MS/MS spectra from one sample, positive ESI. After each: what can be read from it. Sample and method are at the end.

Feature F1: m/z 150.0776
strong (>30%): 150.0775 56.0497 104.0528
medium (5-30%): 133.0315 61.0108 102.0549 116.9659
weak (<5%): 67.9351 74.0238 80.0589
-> [M+H]+ of C6H7N5, probably CNc1ncnc2nc[nH]c12. RT 63 s.

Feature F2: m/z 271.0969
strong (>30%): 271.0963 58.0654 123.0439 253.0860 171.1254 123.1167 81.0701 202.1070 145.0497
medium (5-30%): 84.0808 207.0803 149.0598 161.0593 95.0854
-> Precursor loses H2O to 253.0860, CH2O2 + H2O to 207.0803. Fragments with one fitting formula: 123.0439 C7H7O2+, 84.0808 C5H10N+, 81.0701 C6H9+, 58.0654 C3H8N+. Possible markers: 84.0808 (lysine or pipecolate immonium). No formula scored well. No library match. RT 217 s.

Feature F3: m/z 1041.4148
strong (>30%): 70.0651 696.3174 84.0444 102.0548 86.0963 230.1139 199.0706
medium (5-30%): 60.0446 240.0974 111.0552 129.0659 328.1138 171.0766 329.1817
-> Fragments with one fitting formula: 171.0766 C7H11N2O3+, 129.0659 C5H9N2O2+, 111.0552 C5H7N2O+, 102.0548 C4H8NO2+, 86.0963 C5H12N+, 84.0444 C4H6NO+, 70.0651 C4H8N+, 60.0446 C2H6NO+. Possible markers: 86.0963 (leucine or isoleucine immonium), 84.0444 (glutamate or glutamine fragment), 70.0651 (proline immonium). No formula scored well. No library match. RT 226 s.

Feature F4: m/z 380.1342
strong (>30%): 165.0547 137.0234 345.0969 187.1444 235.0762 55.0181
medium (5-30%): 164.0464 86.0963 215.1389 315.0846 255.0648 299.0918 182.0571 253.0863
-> Ion formula probably C18H22NO8+. (p = 0.79). RT 253 s.
Annotated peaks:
  55.0181 C3H3O+
  86.0963 C5H12N+
  137.0234 C7H5O3+
  164.0464 C9H8O3+•
  165.0547 C9H9O3+
  182.0571 C9H10O4+•
  235.0762 C16H11O2+
  253.0863 C16H13O3+
  255.0648 C15H11O4+
  299.0918 C17H15O5+ loss of CH7NO3
  345.0969 C18H17O7+ loss of H2O + NH3

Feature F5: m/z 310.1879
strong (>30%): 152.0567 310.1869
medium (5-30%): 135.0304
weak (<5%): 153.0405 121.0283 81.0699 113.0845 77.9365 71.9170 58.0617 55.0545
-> Ion formula probably C14H24N5O3+. (p = 0.62). RT 258 s.
Annotated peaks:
  135.0304 C5H3N4O+
  152.0567 C5H6N5O+
  153.0405 C5H5N4O2+
  310.1869 precursor

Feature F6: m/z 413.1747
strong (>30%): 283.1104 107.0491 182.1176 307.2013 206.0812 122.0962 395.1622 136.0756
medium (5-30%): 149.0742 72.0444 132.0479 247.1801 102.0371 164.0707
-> Ion formula probably C19H29N2O6S+. (p = 0.53). RT 273 s.
Annotated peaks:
  72.0444 C3H6NO+
  102.0371 C4H8NS+
  107.0491 C7H7O+
  122.0962 C8H12N+
  132.0479 C5H10NOS+
  136.0756 C8H10NO+
  149.0742 C5H13N2OS+
  164.0707 C9H10NO2+
  182.1176 C10H16NO2+
  206.0812 C11H12NO3+
  247.1801 C15H23N2O+
  283.1104 C13H19N2O3S+
  307.2013 C17H27N2O3+
  395.1622 C19H27N2O5S+ loss of H2O

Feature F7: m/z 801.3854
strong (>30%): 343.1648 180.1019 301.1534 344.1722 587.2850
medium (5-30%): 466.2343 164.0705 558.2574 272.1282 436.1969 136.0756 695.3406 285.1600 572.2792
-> Fragments with one fitting formula: 136.0756 C8H10NO+. Possible markers: 136.0756 (tyrosine immonium). No formula scored well. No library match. RT 344 s.

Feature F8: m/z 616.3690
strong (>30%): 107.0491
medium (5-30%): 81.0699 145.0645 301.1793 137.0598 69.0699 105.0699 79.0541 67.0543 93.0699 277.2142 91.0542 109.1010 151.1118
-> Candidate ion formulas, none certain: C31H54NO11+, score 0.69. Under C31H54NO11+: assigned ions: 301.1793 C19H25O3+, 151.1118 C10H15O+, 145.0645 C10H9O+, 137.0598 C8H9O2+, 109.1010 C8H13+, 107.0491 C7H7O+, 105.0699 C8H9+, 93.0699 C7H9+, 91.0542 C7H7+, 81.0699 C6H9+, 79.0541 C6H7+, 69.0699 C5H9+, 67.0543 C5H7+. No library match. RT 350 s.

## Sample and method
Source: Mus musculus
Instrument: Q Exactive
Project: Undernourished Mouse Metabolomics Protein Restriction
